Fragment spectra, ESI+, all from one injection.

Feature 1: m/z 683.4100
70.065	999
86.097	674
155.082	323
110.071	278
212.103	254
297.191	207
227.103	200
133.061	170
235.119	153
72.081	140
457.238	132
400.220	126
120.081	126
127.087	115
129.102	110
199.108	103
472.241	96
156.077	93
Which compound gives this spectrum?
By mass alone: 156.077 C6H10N3O2+, 155.082 C7H11N2O2+, 127.087 C6H11N2O+, 120.081 C8H10N+, 110.071 C5H8N3+, 86.097 C5H12N+, 72.081 C4H10N+, 70.065 C4H8N+. Often a marker: 110.071 (histidine immonium), 86.097 (leucine or isoleucine immonium), 70.065 (proline immonium); isomers are possible. No confident formula. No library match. RT 168 s.

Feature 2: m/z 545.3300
86.097	999	C5H12N+
70.066	621	C4H8N+
72.081	559	C4H10N+
173.129	217	C8H17N2O2+
129.102	166
213.159	122	C11H21N2O2+
185.165	110	C10H21N2O+
229.155	107	C11H21N2O3+
110.071	94	C5H8N3+
201.123	89	C9H17N2O3+
116.071	86	C5H10NO2+
87.100	83
120.081	82	C8H10N+
84.081	74	C5H10N+
102.055	71	C4H8NO2+
214.119	70	C9H16N3O3+
84.044	68	C4H6NO+
143.118	67	C7H15N2O+
Identity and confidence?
Ion C24H45N6O8+, likely [M+H]+ of C24H44N6O8; structure open. A better scan would help confirm this. Confidence 0.85. RT 172 s.

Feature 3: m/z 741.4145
70.065	999	C4H8N+
227.103	896	C10H15N2O4+
199.108	548	C9H15N2O3+
86.097	399	C5H12N+
529.262	330	C22H37N6O9+
340.187	237
110.071	110	C5H8N3+
190.082	108	C6H12N3O4+
185.165	93	C10H21N2O+
72.081	89	C4H10N+
303.166	88	C12H23N4O5+
228.135	84	C10H18N3O3+
173.056	70	C6H9N2O4+
454.230	61
129.102	59
197.129	55	C10H17N2O2+
213.160	49	C11H21N2O2+
530.265	48
Identity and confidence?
Ion C33H57N8O11+, likely [M+H]+ of C33H56N8O11; structure open. Class: Polypeptides. Confidence 0.75. RT 167 s.

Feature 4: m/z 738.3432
70.065	999	C4H8N+
738.342	781	C34H49N7NaO10+ (precursor)
86.096	698	C5H12N+
363.164	394
120.081	360	C8H10N+
72.081	327	C4H10N+
370.175	266
110.071	239	C5H8N3+
244.129	239
538.266	230
129.102	208
84.044	185	C4H6NO+
84.081	184	C5H10N+
101.071	173	C4H9N2O+
306.143	95
183.149	91	C10H19N2O+
342.166	87
211.144	85	C11H19N2O2+
Identity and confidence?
Tentative composition C34H49N7NaO10+. Another ion of the same compound would help confirm this. Confidence 0.69. RT 169 s.

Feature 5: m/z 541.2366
70.065	999	C4H8N+
86.097	881	C5H12N+
541.238	780	C24H34N6NaO7+ (precursor)
72.081	335	C4H10N+
229.155	243	C11H21N2O3+
120.081	203	C8H10N+
110.071	191	C5H8N3+
84.081	172	C5H10N+
215.139	170	C10H19N2O3+
438.211	167	C21H29N5NaO4+ (C3H5NO3 lost)
129.102	158
298.137	154
208.116	131	C7H15N5NaO+
252.131	129	C7H18N5O5+
207.113	125	C11H15N2O2+
183.150	101	C10H19N2O+
116.071	100	C5H10NO2+
84.044	94	C4H6NO+
What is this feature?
Tentative composition C24H34N6NaO7+. Another ion of the same compound would help confirm this. Confidence 0.63. RT 174 s.

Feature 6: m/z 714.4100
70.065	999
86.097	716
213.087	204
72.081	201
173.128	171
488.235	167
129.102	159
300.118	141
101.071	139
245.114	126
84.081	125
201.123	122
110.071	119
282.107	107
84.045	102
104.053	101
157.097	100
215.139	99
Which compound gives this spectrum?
By mass alone: 157.097 C7H13N2O2+, 110.071 C5H8N3+, 101.071 C4H9N2O+, 86.097 C5H12N+, 84.081 C5H10N+, 84.045 C4H6NO+, 72.081 C4H10N+, 70.065 C4H8N+. Often a marker: 86.097 (leucine or isoleucine immonium), 70.065 (proline immonium); isomers are possible. Candidate ion formulas, none certain: C34H60N5O9S+ 0.08. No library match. RT 171 s.

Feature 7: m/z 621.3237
86.097	999	C5H12N+
120.081	768	C8H10N+
70.065	582	C4H8N+
72.081	368	C4H10N+
159.092	266	C10H11N2+
233.165	231	C14H21N2O+
219.149	138	C13H19N2O+
84.081	114	C5H10N+
84.044	112	C4H6NO+
129.102	108
147.076	92	C5H11N2O3+
110.071	90	C5H8N3+
102.055	89	C4H8NO2+
201.124	80	C9H17N2O3+
143.118	79	C7H15N2O+
261.161	74	C15H21N2O2+
215.140	70	C10H19N2O3+
247.145	66	C14H19N2O2+
Annotation?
Tentative composition C29H45N6O9+. Confidence 0.57. RT 171 s.

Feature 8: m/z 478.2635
478.264	999	C21H37N5NaO6+ (precursor)
86.097	630	C5H12N+
70.065	431	C4H8N+
365.180	286	C15H26N4NaO5+ (C6H11NO lost)
72.081	274	C4H10N+
120.081	265	C8H10N+
268.127	252	C10H19N3NaO4+
110.071	187	C5H8N3+
222.122	187	C9H17N3NaO2+
381.212	133	C16H30N4NaO5+ (C5H7NO lost)
155.043	106	C4H8N2NaO3+
129.102	98
84.081	95	C5H10N+
335.206	94	C15H28N4NaO3+ (C6H9NO3 lost)
116.071	67	C5H10NO2+
185.165	67	C10H21N2O+
84.044	59	C4H6NO+
136.076	59	C8H10NO+
Annotation?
Ion C21H37N5NaO6+, likely [M+Na]+ of C21H37N5O6; structure open. A better scan would help confirm this. Confidence 0.92. RT 169 s.

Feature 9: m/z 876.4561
70.065	999	C4H8N+
86.097	524	C5H12N+
436.194	518
419.166	440
549.278	309
876.452	278	C37H63N11NaO12+ (precursor)
181.097	272	C9H13N2O2+
322.148	268
129.102	165
72.081	159	C4H10N+
464.185	145
84.081	128	C5H10N+
393.187	122
367.174	122
199.107	116	C9H15N2O3+
110.071	108	C5H8N3+
217.119	107
155.081	100	C7H11N2O2+
Annotation?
Ion C37H63N11NaO12+, likely [M+Na]+ of C37H63N11O12; structure open. Another ion of the same compound would help confirm this. Confidence 0.83. RT 166 s.

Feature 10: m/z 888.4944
159.092	999	C10H11N2+
72.081	941	C4H10N+
86.097	609	C5H12N+
204.134	510	C8H18N3O3+
390.213	361
129.102	315
84.081	306	C5H10N+
211.144	261	C11H19N2O2+
269.124	234
143.082	202	C6H11N2O2+
187.108	198	C8H15N2O3+
147.113	184	C6H15N2O2+
130.086	175	C6H12NO2+
198.087	172	C8H12N3O3+
287.135	164	C11H19N4O5+
115.087	161	C5H11N2O+
258.145	144	C11H20N3O4+
183.150	142	C10H19N2O+
What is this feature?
Tentative composition C41H66N11O11+. Confidence 0.65. RT 168 s.

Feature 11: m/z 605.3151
86.097	999	C5H12N+
159.077	221	C6H11N2O3+
131.082	181	C5H11N2O2+
203.066	127	C7H11N2O5+
70.065	105	C4H8N+
272.161	105	C12H22N3O4+
201.123	105	C9H17N2O3+
132.102	103	C6H14NO2+
157.061	78	C6H9N2O3+
247.129	68	C10H19N2O5+
227.139	64	C11H19N2O3+
175.071	54	C6H11N2O4+
334.161	47	C13H24N3O7+
298.140	45	C13H20N3O5+
316.150	45	C13H22N3O6+
72.081	43	C4H10N+
359.192	41
60.045	38
What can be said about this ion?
Ion C25H45N6O11+, likely [M+H]+ of C25H44N6O11; structure open. Confidence 0.80. RT 171 s.

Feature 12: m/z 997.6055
84.081	999	C5H10N+
86.097	519	C5H12N+
129.103	376
70.065	369	C4H8N+
169.133	172	C9H17N2O+
143.118	96	C7H15N2O+
212.103	91	C9H14N3O3+
72.081	72	C4H10N+
197.165	69	C11H21N2O+
228.136	69
197.128	65	C10H17N2O2+
272.161	63
919.766	58
171.114	52
433.713	50
912.774	49
194.130	46
155.155	45	C9H19N2+
Annotation?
Tentative composition C45H81N12O13+. Confidence 0.57. RT 170 s.

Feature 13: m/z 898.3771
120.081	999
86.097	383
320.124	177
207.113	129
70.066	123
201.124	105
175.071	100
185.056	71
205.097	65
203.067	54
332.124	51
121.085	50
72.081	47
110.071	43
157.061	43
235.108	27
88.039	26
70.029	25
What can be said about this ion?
By mass alone: 120.081 C8H10N+, 86.097 C5H12N+, 70.066 C4H8N+. Often a marker: 120.081 (phenylalanine immonium), 86.097 (leucine or isoleucine immonium); isomers are possible. No confident formula. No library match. RT 167 s.

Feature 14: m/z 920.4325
70.065	999	C4H8N+
86.097	483	C5H12N+
136.076	443	C8H10NO+
213.087	289	C9H13N2O4+
515.245	265
101.071	208	C4H9N2O+
293.114	202
185.092	189	C8H13N2O3+
265.118	183	C13H17N2O4+
270.108	155
186.087	133	C7H12N3O3+
398.169	112
287.136	111
229.118	103	C10H17N2O4+
203.103	102	C8H15N2O4+
84.045	99	C4H6NO+
120.081	97	C8H10N+
301.115	49
Annotation?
Ion C41H62N9O15+, likely [M+H]+ of C41H61N9O15; structure open. Class: Polypeptides. Confidence 0.90. RT 172 s.

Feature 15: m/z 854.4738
86.097	999	C5H12N+
70.066	614	C4H8N+
200.103	514	C8H14N3O3+
200.139	405	C9H18N3O2+
101.071	377	C4H9N2O+
228.135	365	C10H18N3O3+
243.109	310	C9H15N4O4+
129.066	254	C5H9N2O2+
129.102	234
197.129	231	C10H17N2O2+
187.108	224	C8H15N2O3+
84.045	216	C4H6NO+
155.081	201	C7H11N2O2+
226.082	187	C9H12N3O4+
314.145	145
169.134	137	C9H17N2O+
356.193	136
555.286	129
What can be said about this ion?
Ion C37H64N11O12+, likely [M+H]+ of C37H63N11O12; structure open. Confidence 0.89. RT 167 s.

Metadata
Species: Mus musculus
MS platform: Q Exactive
Method: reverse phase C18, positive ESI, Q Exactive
Extract: methanol-water (1:1)
Title: ABX 3D Mouse Plates 1-16
